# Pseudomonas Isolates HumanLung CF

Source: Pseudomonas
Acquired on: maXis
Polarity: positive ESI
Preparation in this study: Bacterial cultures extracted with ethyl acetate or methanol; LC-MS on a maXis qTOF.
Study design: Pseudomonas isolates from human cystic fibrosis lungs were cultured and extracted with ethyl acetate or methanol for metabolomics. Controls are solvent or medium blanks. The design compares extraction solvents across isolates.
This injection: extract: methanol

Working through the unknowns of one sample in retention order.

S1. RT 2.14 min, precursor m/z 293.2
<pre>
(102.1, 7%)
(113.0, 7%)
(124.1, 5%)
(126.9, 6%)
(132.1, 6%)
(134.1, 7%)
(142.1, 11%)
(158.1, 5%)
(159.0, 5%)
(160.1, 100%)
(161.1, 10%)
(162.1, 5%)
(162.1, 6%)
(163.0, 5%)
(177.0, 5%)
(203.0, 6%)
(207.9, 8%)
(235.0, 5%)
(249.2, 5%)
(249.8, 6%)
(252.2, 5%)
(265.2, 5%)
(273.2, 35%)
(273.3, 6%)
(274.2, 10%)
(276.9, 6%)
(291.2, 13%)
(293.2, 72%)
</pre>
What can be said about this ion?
[M+H]+ of C14H32N2O4; best candidate, uncertain: Edetol, CC(O)CN(CCN(CC(C)O)CC(C)O)CC(C)O.
Structure candidates for C14H32N2O4 [M+H]+, most likely first: Edetol, CC(O)CN(CCN(CC(C)O)CC(C)O)CC(C)O, p=0.56; OCCCN(CCCO)CCN(CCCO)CCCO, p=0.13; CC(N(CCCO)CCCO)N(CCCO)CCCO, p=0.04; something else, p=0.27

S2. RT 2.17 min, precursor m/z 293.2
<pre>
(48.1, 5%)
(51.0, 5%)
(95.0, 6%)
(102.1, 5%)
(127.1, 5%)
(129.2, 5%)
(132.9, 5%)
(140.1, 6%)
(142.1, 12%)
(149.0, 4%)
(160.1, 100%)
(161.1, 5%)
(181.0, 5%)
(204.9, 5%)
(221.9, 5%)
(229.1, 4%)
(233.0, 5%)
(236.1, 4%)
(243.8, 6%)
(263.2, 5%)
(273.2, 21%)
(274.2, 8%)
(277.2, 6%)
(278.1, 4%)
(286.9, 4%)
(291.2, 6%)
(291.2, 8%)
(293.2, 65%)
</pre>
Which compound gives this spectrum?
[M+H]+ of C14H32N2O4; best candidate, uncertain: Edetol, CC(O)CN(CCN(CC(C)O)CC(C)O)CC(C)O.
Structure candidates for C14H32N2O4 [M+H]+, most likely first: Edetol, CC(O)CN(CCN(CC(C)O)CC(C)O)CC(C)O, p=0.56; OCCCN(CCCO)CCN(CCCO)CCCO, p=0.05; something else, p=0.39

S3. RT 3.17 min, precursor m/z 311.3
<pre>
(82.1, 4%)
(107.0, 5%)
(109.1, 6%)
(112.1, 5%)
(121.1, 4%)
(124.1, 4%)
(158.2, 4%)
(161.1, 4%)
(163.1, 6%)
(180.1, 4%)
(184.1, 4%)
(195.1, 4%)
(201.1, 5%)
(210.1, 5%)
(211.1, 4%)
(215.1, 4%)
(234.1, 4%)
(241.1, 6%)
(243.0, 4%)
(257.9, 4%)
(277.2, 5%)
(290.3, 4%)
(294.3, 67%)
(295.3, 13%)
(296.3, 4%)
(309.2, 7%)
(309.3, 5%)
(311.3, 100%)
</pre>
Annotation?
Ion formula probably C20H43N2+.

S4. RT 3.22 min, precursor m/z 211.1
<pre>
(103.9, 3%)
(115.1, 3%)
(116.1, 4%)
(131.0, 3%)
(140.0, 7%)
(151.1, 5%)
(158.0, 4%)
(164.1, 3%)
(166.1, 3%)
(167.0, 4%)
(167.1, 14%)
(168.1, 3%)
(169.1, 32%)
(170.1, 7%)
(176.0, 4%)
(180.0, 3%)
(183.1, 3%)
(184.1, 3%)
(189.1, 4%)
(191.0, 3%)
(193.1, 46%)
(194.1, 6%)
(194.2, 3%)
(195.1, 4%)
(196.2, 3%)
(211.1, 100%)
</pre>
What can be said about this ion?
Likely 1-acetyl beta carboline, CC(=O)c1nccc2c1[nH]c1ccccc12 (C13H10N2O, [M+H]+).

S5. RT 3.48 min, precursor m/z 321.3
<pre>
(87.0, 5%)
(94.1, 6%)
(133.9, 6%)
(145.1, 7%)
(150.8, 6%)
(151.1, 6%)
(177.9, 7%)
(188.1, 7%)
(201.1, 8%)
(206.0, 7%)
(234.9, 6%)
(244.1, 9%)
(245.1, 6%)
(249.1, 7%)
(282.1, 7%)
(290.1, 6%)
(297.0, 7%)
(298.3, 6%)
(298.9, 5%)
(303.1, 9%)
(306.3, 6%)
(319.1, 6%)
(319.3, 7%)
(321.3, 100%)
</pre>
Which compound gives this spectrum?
Ion formula probably C18H38N2NaO+. Another ion of the same compound would help confirm this.

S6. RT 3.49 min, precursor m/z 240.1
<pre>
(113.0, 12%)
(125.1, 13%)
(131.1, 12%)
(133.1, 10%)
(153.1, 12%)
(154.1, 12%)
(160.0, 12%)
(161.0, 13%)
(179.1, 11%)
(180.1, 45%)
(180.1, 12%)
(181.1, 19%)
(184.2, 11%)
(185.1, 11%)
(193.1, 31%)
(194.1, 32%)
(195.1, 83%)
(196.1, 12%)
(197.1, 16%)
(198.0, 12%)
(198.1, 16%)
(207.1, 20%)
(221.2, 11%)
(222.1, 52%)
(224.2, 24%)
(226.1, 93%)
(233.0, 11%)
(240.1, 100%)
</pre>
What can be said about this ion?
Ion formula probably C11H14NO5+.

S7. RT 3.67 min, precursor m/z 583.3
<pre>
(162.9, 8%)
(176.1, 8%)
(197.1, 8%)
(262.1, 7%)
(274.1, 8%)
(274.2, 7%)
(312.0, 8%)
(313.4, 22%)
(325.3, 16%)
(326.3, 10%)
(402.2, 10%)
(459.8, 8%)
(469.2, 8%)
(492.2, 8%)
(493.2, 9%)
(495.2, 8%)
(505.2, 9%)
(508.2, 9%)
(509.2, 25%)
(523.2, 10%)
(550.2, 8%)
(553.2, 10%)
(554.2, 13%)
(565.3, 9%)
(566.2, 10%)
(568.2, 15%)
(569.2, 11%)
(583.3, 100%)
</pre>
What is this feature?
Ion formula probably C30H40NaO10+.

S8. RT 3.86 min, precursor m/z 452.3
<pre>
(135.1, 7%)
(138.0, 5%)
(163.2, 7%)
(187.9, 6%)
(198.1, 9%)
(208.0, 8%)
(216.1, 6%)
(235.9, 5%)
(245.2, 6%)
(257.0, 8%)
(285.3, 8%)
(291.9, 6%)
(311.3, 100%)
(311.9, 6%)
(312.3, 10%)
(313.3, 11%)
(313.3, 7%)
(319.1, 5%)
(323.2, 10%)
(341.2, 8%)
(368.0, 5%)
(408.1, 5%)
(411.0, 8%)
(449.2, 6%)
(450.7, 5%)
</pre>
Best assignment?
Ion formula probably C21H43NO7P+. Likely class: Glycerophospholipids.
